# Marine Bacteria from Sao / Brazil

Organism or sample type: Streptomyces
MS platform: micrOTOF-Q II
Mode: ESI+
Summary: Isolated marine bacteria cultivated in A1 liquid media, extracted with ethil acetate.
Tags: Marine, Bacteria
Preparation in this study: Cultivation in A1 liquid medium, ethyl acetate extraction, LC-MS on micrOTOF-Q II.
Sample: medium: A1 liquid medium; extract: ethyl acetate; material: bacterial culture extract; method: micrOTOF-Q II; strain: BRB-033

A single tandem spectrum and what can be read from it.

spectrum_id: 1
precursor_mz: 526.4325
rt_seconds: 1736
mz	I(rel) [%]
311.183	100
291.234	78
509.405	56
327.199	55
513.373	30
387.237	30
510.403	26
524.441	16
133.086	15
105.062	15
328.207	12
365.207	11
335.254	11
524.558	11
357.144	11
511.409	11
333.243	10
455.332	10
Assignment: Tentative composition C27H60NO8+. This spectrum alone may not be enough to confirm it. Much of the strong signal is not assigned to this ion.
